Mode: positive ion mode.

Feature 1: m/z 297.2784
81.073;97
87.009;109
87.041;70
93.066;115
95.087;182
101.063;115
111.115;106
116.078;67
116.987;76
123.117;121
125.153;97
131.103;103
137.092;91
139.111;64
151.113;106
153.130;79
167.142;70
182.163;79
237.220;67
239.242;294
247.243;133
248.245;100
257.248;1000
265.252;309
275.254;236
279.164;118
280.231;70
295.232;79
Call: Mass differences fit CH4O to 265.252. C19H37O2+; most likely C19H36O2 as [M+H]+. No structure assigned. It comes off at 7.6 min.

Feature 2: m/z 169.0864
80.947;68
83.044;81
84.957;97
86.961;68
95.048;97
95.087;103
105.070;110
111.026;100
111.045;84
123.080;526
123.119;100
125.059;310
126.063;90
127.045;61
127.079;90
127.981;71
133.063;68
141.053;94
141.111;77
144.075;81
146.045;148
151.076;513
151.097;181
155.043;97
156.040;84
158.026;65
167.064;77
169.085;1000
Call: Mass differences fit H2O to 151.076, CH2O2 + H2O to 105.070, C2H2O3 to 95.087. Composition C9H13O3+; not identified further. A better scan would help confirm this. It comes off at 2.0 min.

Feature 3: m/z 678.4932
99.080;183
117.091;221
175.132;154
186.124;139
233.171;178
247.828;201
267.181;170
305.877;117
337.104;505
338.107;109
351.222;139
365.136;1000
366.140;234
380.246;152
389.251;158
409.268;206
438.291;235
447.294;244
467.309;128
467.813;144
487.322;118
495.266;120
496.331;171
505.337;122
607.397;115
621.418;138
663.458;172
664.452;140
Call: Small ions: 117.091 C6H13O2+, 99.080 C6H11O+. It comes off at 10.3 min.

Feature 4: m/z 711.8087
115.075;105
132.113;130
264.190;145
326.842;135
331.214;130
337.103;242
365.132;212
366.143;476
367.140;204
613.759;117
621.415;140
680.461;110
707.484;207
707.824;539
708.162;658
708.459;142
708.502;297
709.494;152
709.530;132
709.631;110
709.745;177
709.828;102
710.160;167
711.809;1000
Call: Small ions: 132.113 C5H14N3O+, 115.075 C6H11O2+. It comes off at 10.6 min.

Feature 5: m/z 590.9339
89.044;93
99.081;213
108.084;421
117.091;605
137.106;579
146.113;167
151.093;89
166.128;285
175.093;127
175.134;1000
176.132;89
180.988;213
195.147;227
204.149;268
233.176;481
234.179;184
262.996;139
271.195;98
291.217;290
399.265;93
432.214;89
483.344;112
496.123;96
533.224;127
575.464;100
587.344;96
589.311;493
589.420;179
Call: Small ions: 117.091 C6H13O2+, 99.081 C6H11O+. It comes off at 7.5 min.

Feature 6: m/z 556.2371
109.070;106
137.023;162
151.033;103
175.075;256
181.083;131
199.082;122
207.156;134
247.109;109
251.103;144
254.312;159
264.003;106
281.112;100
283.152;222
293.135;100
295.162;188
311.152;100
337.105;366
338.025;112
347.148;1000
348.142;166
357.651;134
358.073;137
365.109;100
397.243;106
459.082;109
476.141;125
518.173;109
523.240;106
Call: Best ion formula, uncertain: C26H38NO12+. The call may need more than this one scan. It comes off at 2.3 min.

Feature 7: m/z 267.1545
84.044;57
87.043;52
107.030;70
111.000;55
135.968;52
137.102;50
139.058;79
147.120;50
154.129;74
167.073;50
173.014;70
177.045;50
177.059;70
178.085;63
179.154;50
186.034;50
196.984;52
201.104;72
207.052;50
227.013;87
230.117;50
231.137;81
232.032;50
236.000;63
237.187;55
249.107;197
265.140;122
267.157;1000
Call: Small ions: 84.044 C4H6NO+. It comes off at 2.2 min.

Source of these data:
Organism or sample type: Homo sapiens
Acquired on: maXis
Material: feces
Study: Danone fermentation study
